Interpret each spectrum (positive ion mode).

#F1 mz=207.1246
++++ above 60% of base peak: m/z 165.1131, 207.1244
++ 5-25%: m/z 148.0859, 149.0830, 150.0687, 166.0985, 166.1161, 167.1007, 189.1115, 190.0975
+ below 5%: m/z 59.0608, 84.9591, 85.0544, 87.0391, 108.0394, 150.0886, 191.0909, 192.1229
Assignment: Likely formula C10H14N4O ([M+H]+, ion C10H15N4O+). Observed at 556 s.
Peak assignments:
- m/z 207.1244 C10H15N4O+ precursor
- m/z 190.0975 C10H12N3O+ (NH3 lost)
- m/z 165.1131 C8H13N4+ (C2H2O lost)
- m/z 149.0830 C7H9N4+ (C3H6O lost)
- m/z 148.0859 C8H10N3+ (C2H5NO lost)
- m/z 59.0608 C2H7N2+

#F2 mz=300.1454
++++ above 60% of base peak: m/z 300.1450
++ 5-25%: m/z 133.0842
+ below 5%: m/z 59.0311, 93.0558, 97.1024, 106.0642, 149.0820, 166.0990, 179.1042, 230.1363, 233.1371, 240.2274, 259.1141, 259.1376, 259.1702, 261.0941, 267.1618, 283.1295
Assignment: Low-mass fragments fit 149.0820 C7H9N4+. Observed at 556 s.

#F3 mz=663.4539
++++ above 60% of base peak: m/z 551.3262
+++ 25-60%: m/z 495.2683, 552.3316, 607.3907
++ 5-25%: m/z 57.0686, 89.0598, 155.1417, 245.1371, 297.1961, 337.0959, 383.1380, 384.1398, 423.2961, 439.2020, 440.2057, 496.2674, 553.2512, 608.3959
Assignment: Tentatively Tris(2,4-di-tert-butylphenyl)phosphate, CC(C)(C)c1ccc(OP(=O)(Oc2ccc(C(C)(C)C)cc2C(C)(C)C)Oc2ccc(C(C)(C)C)cc2C(C)(C)C)c(C(C)(C)C)c1 or a related isomer (C42H63O4P, [M+H]+). Observed at 561 s.

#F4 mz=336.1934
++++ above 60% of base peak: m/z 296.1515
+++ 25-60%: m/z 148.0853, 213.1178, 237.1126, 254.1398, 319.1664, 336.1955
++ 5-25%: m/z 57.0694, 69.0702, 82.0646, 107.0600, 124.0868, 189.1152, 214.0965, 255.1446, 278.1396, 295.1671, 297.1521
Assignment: Mass differences fit NH3 to 319.1664. Low-mass fragments fit 124.0868 C6H10N3+, 107.0600 C6H7N2+, 82.0646 C5H8N+, 69.0702 C5H9+, 57.0694 C4H9+. Observed at 562 s.

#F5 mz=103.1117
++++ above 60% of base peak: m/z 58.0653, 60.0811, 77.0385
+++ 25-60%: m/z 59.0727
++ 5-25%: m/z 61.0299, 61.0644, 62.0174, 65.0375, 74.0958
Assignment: Ion formula probably C6H15O+. This scan alone may not settle the call. Some main peaks are unassigned, so the spectrum may be mixed. Observed at 572 s.

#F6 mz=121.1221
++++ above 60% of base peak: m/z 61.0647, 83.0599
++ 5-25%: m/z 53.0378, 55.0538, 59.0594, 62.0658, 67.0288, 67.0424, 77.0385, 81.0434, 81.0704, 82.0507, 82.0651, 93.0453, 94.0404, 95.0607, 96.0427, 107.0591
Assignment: Ion formula probably C6H17O2+. Another ion of the same compound would help confirm this. Observed at 573 s.

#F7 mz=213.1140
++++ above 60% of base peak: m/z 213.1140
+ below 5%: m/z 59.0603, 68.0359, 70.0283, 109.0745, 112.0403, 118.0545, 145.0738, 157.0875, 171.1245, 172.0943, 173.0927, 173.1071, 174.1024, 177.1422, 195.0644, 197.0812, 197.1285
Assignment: Ion formula probably C12H13N4+. Another ion of the same compound would help confirm this. Observed at 574 s.

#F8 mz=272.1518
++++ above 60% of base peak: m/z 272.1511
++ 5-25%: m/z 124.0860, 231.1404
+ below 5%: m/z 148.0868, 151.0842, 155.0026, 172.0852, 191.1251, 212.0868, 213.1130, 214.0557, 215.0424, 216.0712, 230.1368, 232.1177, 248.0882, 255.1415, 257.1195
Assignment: Low-mass fragments fit 148.0868 C8H10N3+. Observed at 577 s.

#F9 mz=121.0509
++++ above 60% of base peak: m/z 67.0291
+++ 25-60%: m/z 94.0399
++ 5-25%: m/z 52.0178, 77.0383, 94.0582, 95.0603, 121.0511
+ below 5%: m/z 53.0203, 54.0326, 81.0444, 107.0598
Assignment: [M+H]+ of C5H4N4; best candidate, uncertain: Purine, c1ncc2nc[nH]c2n1. This spectrum alone may not be enough to confirm it. Observed at 580 s.
Peak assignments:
- m/z 121.0511 C5H5N4+ precursor
- m/z 94.0399 C4H4N3+ (HCN lost)
- m/z 81.0444 C4H5N2+ (CN2 lost)
- m/z 67.0291 C3H3N2+ (C2H2N2 lost)
- m/z 52.0178 C3H2N+ (C2H3N3 lost)
Structure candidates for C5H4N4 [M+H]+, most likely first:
- 0.59 Purine, c1ncc2nc[nH]c2n1
- 0.41 none of these

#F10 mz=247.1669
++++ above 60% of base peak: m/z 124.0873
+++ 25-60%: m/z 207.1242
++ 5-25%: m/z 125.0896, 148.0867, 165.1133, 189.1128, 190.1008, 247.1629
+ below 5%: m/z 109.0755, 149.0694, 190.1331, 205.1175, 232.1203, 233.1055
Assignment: Composition C12H19N6+; not identified further. This scan alone may not settle the call. Observed at 582 s.
Peak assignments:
- m/z 189.1128 C10H13N4+ (C2H6N2 lost)
- m/z 165.1133 C8H13N4+ (C4H6N2 lost)
- m/z 148.0867 C8H10N3+ (C4H9N3 lost)
- m/z 124.0873 C6H10N3+

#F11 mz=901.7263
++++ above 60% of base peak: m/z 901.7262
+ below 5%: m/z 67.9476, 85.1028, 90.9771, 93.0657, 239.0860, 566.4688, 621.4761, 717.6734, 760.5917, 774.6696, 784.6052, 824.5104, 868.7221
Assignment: Ion formula probably C57H98NaO6+. This scan alone may not settle the call. Observed at 587 s.

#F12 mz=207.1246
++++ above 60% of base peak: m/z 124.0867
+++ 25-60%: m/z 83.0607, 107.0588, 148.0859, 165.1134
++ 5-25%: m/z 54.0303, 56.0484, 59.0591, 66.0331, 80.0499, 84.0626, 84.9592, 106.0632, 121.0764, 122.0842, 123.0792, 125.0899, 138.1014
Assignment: Likely formula C10H14N4O ([M+H]+, ion C10H15N4O+). Observed at 589 s.
Peak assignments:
- m/z 165.1134 C8H13N4+ (C2H2O lost)
- m/z 148.0859 C8H10N3+ (C2H5NO lost)
- m/z 124.0867 C6H10N3+ (C4H5NO lost)
- m/z 123.0792 C6H9N3+•
- m/z 121.0764 C7H9N2+ (C3H6N2O lost)
- m/z 83.0607 C4H7N2+
- m/z 80.0499 C5H6N+
- m/z 66.0331 C4H4N+

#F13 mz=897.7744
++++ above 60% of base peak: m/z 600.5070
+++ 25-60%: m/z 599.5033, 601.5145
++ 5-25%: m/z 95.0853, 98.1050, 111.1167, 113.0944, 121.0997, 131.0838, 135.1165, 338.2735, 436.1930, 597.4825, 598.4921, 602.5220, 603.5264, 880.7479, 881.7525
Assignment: Composition C57H102NO6+; not identified further. What was isolated is the M+1 isotope of that ion. Observed at 590 s.

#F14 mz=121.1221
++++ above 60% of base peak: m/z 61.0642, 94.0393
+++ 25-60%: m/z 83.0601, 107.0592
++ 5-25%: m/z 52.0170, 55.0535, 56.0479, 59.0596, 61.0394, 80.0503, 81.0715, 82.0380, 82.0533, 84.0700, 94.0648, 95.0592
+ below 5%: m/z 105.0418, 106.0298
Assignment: Ion formula probably C6H17O2+. Another ion of the same compound would help confirm this. Observed at 605 s.

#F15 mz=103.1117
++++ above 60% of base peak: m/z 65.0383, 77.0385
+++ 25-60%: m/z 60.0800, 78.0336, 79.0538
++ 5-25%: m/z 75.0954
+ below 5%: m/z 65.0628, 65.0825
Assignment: Likely formula C6H14O ([M+H]+, ion C6H15O+). Some main peaks are unassigned, so the spectrum may be mixed. Observed at 605 s.

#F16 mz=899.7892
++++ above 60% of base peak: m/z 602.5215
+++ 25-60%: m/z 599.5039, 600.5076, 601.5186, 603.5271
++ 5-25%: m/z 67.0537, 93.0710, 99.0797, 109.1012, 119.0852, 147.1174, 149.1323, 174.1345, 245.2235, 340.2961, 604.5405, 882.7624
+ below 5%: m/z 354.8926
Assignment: Composition C57H104NO6+; not identified further. What was isolated is the M+1 isotope of that ion. Observed at 613 s.

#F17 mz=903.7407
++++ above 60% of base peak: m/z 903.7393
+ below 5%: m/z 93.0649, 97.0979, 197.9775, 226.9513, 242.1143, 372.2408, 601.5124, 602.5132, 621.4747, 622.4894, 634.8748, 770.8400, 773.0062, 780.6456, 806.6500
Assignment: Composition C57H100NaO6+; not identified further. This scan alone may not settle the call. Observed at 613 s.

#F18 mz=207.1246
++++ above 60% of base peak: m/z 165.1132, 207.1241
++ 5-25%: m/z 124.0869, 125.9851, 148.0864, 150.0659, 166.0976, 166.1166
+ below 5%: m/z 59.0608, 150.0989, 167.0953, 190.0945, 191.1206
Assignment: Likely formula C10H14N4O ([M+H]+, ion C10H15N4O+). Observed at 618 s.
Peak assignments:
- m/z 207.1241 C10H15N4O+ precursor
- m/z 166.0976 C8H12N3O+ (C2H3N lost)
- m/z 165.1132 C8H13N4+ (C2H2O lost)
- m/z 150.0659 C7H8N3O+ (C3H7N lost)
- m/z 148.0864 C8H10N3+ (C2H5NO lost)
- m/z 124.0869 C6H10N3+ (C4H5NO lost)
- m/z 59.0608 C2H7N2+

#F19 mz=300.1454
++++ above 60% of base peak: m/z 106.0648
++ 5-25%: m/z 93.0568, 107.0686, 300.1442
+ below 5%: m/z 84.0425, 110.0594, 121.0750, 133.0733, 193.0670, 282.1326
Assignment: Ion formula probably C15H18N5O2+. Observed at 625 s.
Peak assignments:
- m/z 300.1442 C15H18N5O2+ precursor
- m/z 106.0648 C7H8N+
- m/z 93.0568 C6H7N+•

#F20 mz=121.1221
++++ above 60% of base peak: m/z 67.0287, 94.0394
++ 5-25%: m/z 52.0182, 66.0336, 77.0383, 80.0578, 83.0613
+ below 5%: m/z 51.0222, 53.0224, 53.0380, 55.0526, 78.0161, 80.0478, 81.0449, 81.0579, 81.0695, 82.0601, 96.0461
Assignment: Unassigned. Observed at 638 s.

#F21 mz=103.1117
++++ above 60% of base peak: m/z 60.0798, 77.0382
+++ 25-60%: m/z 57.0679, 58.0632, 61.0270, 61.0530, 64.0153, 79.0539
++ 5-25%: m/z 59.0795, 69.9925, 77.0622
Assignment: Not annotated. Observed at 640 s.

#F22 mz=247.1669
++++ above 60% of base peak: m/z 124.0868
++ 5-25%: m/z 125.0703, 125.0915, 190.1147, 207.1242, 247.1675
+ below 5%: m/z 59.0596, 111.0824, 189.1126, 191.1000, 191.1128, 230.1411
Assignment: Composition C12H19N6+; not identified further. This scan alone may not settle the call. Observed at 643 s.
Peak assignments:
- m/z 247.1675 C12H19N6+ precursor
- m/z 189.1126 C10H13N4+ (C2H6N2 lost)
- m/z 124.0868 C6H10N3+

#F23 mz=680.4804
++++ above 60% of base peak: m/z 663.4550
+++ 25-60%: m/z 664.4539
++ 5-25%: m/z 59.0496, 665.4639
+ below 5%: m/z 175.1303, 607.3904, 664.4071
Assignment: Likely Tris(2,4-di-tert-butylphenyl)phosphate, CC(C)(C)c1ccc(OP(=O)(Oc2ccc(C(C)(C)C)cc2C(C)(C)C)Oc2ccc(C(C)(C)C)cc2C(C)(C)C)c(C(C)(C)C)c1 (C42H63O4P, [M+NH4]+). Class: Organic phosphoric acids and derivatives. This scan alone may not settle the call. Observed at 644 s.
Peak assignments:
- m/z 663.4550 C42H64O4P+ (NH3 lost)
- m/z 59.0496 C3H7O+
Structure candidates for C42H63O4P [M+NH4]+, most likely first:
- 0.75 Tris(2,4-di-tert-butylphenyl)phosphate, CC(C)(C)c1ccc(OP(=O)(Oc2ccc(C(C)(C)C)cc2C(C)(C)C)Oc2ccc(C(C)(C)C)cc2C(C)(C)C)c(C(C)(C)C)c1
- 0.25 none of these

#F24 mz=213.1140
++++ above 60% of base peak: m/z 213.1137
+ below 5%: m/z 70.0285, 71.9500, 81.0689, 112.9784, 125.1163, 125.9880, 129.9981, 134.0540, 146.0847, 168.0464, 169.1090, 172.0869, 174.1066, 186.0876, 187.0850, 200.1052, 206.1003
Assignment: Ion formula probably C12H13N4+. Another ion of the same compound would help confirm this. Observed at 646 s.

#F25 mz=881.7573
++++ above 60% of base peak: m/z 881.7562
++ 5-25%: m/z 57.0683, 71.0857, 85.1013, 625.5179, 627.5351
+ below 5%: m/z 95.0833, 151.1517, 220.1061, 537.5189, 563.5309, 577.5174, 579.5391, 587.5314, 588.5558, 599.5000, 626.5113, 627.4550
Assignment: Ion formula probably C57H101O6+. This scan alone may not settle the call. Observed at 657 s.

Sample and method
Sample origin: Mus musculus
Method: lipidomics CSH positive MS/MS
Material: gastric corpus isolated glands
Study: Metabolomics Workbench ST000354 - GNPS - Metabolite comparison of mouse gastric tissue and glands
